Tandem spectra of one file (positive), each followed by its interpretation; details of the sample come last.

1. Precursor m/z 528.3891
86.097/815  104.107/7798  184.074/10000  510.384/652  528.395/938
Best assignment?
Small ions: 104.107 C5H14NO+, 86.097 C5H12N+. Commonly read as 104.107 (choline), though other structures fit. No confident formula. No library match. RT = 198 s Collision energy 27.5.

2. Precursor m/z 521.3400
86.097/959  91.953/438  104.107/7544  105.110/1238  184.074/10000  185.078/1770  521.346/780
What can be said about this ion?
Small ions: 104.107 C5H14NO+, 86.097 C5H12N+. Commonly read as 104.107 (choline), though other structures fit. No confident formula. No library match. RT = 201 s Collision energy 27.5.

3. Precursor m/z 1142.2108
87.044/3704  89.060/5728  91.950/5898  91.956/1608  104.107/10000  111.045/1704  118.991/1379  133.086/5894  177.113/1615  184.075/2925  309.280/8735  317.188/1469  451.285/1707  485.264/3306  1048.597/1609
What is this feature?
Small ions: 104.107 C5H14NO+, 89.060 C4H9O2+, 87.044 C4H7O2+. Commonly read as 104.107 (choline), 89.060 (polyethylene glycol unit), though other structures fit. No confident formula. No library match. RT = 199 s Collision energy 27.5.

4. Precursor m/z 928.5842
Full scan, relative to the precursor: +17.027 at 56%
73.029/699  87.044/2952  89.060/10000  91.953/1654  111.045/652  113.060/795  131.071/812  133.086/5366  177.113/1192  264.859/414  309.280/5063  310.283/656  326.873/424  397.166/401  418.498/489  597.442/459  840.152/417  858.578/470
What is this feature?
Small ions: 89.060 C4H9O2+, 87.044 C4H7O2+, 73.029 C3H5O2+. Commonly read as 89.060 (polyethylene glycol unit), though other structures fit. No confident formula. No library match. RT = 202 s Collision energy 27.5.

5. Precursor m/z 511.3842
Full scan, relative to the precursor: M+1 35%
86.097/1254 [C5H12N+]  104.107/1161 [C5H14NO+]  184.074/10000 [C5H15NO4P+]  185.078/2479
Best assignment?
C25H56N2O6P+; most likely C25H52NO6P as [M+NH4]+. No structure assigned. Class: Glycerophospholipids. RT = 201 s Collision energy 27.5.

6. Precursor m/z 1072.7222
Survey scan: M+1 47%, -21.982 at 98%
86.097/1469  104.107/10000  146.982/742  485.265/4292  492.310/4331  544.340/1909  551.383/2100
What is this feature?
Small ions: 104.107 C5H14NO+, 86.097 C5H12N+. Commonly read as 104.107 (choline), though other structures fit. No confident formula. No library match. RT = 203 s Collision energy 27.5.

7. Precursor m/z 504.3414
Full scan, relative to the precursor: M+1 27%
56.038/530  86.097/4868 [C5H12N+]  91.952/211  125.000/715 [C2H6O4P+]  163.016/1079 [C5H8O4P+]  181.027/368 [C5H10O5P+]  184.075/338 [C5H15NO4P+]  445.273/1770 [C23H42O6P+ (C3H9N lost)]  504.347/10000 [C26H51NO6P+ precursor]
Best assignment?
Ion formula probably C26H51NO6P+. Class: Glycerophospholipids. RT = 198 s Collision energy 27.5.

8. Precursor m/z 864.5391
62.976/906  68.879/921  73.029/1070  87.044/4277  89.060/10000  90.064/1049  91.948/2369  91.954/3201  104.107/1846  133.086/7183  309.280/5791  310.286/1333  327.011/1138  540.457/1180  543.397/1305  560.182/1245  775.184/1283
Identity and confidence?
Small ions: 104.107 C5H14NO+, 89.060 C4H9O2+, 87.044 C4H7O2+, 73.029 C3H5O2+. Commonly read as 104.107 (choline), 89.060 (polyethylene glycol unit), though other structures fit. No confident formula. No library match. RT = 199 s Collision energy 27.5.

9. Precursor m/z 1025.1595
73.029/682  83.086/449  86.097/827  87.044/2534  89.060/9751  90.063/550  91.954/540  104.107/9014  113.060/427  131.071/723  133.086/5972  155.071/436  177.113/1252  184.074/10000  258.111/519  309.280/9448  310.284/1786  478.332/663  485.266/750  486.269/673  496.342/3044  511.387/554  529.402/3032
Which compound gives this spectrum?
Small ions: 104.107 C5H14NO+, 89.060 C4H9O2+, 87.044 C4H7O2+, 86.097 C5H12N+, 73.029 C3H5O2+. Commonly read as 104.107 (choline), 89.060 (polyethylene glycol unit), though other structures fit. No confident formula. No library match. The spectrum may be mixed. RT = 201 s Collision energy 27.5.

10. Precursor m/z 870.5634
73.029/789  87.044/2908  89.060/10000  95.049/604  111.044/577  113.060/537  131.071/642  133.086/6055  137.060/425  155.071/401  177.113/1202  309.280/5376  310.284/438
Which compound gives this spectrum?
Reads as multiply charged ion. Another ion of the same compound would help confirm this. The spectrum may be mixed. RT = 201 s Collision energy 27.5.

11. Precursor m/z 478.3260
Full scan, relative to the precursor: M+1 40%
86.097/4617 [C5H12N+]  91.947/209  91.953/411  125.000/715 [C2H6O4P+]  163.016/1176 [C5H8O4P+]  181.026/389 [C5H10O5P+]  184.074/344 [C5H15NO4P+]  419.257/2128 [C21H40O6P+ (C3H9N lost)]  478.331/10000 [C24H49NO6P+ precursor]
What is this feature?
Likely the lipid LPC 16:0 (C24H50NO7P, [M+H-H2O]+). RT = 200 s Collision energy 27.5.

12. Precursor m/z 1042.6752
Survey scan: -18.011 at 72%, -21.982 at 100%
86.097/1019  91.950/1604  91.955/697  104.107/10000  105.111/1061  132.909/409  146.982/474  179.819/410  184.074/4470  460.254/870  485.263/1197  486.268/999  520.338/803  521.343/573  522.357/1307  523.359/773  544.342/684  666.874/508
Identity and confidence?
Small ions: 104.107 C5H14NO+, 86.097 C5H12N+. Commonly read as 104.107 (choline), though other structures fit. No confident formula. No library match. RT = 201 s Collision energy 27.5.

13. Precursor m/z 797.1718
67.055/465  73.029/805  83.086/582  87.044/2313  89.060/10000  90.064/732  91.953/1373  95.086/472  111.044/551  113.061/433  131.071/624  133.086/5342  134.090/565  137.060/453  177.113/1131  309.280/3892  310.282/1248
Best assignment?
Small ions: 89.060 C4H9O2+, 87.044 C4H7O2+, 83.086 C6H11+, 73.029 C3H5O2+. Commonly read as 89.060 (polyethylene glycol unit), though other structures fit. No confident formula. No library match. RT = 201 s Collision energy 27.5.

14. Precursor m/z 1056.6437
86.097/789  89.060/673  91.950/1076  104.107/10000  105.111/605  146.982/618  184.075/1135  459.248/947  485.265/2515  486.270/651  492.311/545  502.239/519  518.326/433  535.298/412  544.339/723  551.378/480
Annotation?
Small ions: 104.107 C5H14NO+, 89.060 C4H9O2+, 86.097 C5H12N+. Commonly read as 104.107 (choline), though other structures fit. No confident formula. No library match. The spectrum may be mixed. RT = 199 s Collision energy 27.5.

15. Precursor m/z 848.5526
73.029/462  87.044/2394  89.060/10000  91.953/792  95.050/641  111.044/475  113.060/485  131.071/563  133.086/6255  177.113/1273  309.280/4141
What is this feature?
Small ions: 89.060 C4H9O2+, 87.044 C4H7O2+. Commonly read as 89.060 (polyethylene glycol unit), though other structures fit. No confident formula. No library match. RT = 199 s Collision energy 27.5.

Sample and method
Organism or sample type: Mus musculus
MS platform: Thermo Q Exactive Orbitrap
Medium: high-fat diet
Material: blood plasma
Treatment: dimethyl fumarate
Sample: sample source: Plasma; chromatography: Reversed phase; Thermo Acclaim C30 (150 x 2.1mm,3um)
Project: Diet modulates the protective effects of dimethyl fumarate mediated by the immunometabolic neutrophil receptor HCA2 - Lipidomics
